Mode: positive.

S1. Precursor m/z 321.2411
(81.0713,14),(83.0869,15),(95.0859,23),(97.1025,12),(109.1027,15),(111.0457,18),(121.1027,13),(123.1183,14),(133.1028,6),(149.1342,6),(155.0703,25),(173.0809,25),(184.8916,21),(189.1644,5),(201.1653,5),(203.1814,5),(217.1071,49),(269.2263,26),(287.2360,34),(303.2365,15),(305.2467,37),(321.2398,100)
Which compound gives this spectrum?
Tentative composition C18H34NaO3+. A better scan would help confirm this. Retention time: 506 s.

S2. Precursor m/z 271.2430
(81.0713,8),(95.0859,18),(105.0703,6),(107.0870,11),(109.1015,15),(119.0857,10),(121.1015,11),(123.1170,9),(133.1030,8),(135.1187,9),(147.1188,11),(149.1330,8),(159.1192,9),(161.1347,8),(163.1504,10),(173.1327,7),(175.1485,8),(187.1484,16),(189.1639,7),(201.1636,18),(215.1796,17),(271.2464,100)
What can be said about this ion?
Formula candidates: C20H31+, score 0.56. Assuming C20H31+: peaks explained: 215.1796 C16H23+, 201.1636 C15H21+, 189.1639 C14H21+, 187.1484 C14H19+, 175.1485 C13H19+, 173.1327 C13H17+, 149.1330 C11H17+, 123.1170 C9H15+, 121.1015 C9H13+, 119.0857 C9H11+, 109.1015 C8H13+, 107.0870 C8H11+, 105.0703 C8H9+, 95.0859 C7H11+, 81.0713 C6H9+. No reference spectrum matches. Retention time: 510 s.

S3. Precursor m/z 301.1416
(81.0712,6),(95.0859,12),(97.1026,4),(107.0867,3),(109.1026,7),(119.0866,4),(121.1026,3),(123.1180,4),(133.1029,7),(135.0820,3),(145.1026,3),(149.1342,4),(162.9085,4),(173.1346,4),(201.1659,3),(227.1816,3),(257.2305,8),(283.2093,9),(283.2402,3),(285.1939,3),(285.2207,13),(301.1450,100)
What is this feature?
Tentative composition C18H21O4+. A better scan would help confirm this. Retention time: 507 s.

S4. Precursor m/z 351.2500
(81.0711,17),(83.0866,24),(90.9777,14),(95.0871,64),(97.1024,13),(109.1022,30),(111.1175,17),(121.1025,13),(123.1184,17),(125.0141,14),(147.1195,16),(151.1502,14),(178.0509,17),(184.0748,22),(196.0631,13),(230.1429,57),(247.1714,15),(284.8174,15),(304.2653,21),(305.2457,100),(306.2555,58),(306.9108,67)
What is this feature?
Tentative composition C21H35O4+. A better scan would help confirm this. Retention time: 509 s.

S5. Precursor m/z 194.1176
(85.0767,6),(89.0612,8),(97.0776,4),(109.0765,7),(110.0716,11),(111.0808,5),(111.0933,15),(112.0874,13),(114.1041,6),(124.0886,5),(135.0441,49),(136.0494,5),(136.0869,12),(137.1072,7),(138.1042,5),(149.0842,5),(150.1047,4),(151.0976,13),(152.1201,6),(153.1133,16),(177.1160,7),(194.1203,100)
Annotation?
Losses from the precursor: C3H9N to 135.0441. Low-mass fragments fit 137.1072 C8H13N2+, 136.0869 C7H10N3+, 89.0612 C4H9O2+, 85.0767 C4H9N2+. No confident formula. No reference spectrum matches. Retention time: 506 s.

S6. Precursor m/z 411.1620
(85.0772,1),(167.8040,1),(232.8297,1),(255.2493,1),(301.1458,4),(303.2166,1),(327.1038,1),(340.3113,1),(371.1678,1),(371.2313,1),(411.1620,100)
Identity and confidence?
Tentative composition C18H28NaO9+. This ion alone may not settle the call. Retention time: 510 s.

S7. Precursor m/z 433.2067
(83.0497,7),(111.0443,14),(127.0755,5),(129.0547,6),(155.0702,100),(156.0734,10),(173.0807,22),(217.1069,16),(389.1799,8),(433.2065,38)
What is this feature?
[M+H]+ of C20H32O10; best candidate, uncertain: 1,4,7,14,17,20-hexaoxacyclohexacosane-8,13,21,26-tetrone, O=C1CCCCC(=O)OCCOCCOC(=O)CCCCC(=O)OCCOCCO1. Class: Carboxylic acids and derivatives. Retention time: 509 s.
Peak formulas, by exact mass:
  83.0497 C5H7O+
  111.0443 C6H7O2+
  127.0755 C7H11O2+
  129.0547 C6H9O3+
  155.0702 C8H11O3+
  173.0807 C8H13O4+
  217.1069 C10H17O5+
  389.1799 C18H29O9+ loss of C2H4O
  433.2065 precursor
Chance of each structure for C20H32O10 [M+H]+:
  1,4,7,14,17,20-hexaoxacyclohexacosane-8,13,21,26-tetrone, O=C1CCCCC(=O)OCCOCCOC(=O)CCCCC(=O)OCCOCCO1 (67%)
  none of these (33%)

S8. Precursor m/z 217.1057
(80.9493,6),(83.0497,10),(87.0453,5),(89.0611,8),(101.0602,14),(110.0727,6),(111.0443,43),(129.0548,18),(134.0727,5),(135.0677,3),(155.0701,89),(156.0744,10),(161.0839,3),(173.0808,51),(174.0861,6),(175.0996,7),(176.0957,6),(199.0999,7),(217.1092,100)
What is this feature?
[M+H]+ of C10H16O5; best candidate, uncertain: Lactone G (AA-DEG), O=C1CCCCC(=O)OCCOCCO1. Retention time: 506 s.
Peak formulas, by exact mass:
  83.0497 C5H7O+
  87.0453 C4H7O2+
  89.0611 C4H9O2+
  101.0602 C5H9O2+
  111.0443 C6H7O2+
  129.0548 C6H9O3+ loss of C4H8O2
  155.0701 C8H11O3+ loss of C2H6O2
  173.0808 C8H13O4+ loss of C2H4O
  217.1092 precursor
Chance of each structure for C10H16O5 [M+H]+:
  Lactone G (AA-DEG), O=C1CCCCC(=O)OCCOCCO1 (61%)
  none of these (39%)

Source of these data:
Organism: Homo sapiens
Mass spectrometer: Q Exactive
Study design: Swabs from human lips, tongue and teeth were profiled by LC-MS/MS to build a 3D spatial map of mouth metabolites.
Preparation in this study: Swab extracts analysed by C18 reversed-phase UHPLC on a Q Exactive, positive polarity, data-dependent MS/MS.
Material: mouth swab
Method: C18 RP-UHPLC, Q Exactive, positive mode
Study: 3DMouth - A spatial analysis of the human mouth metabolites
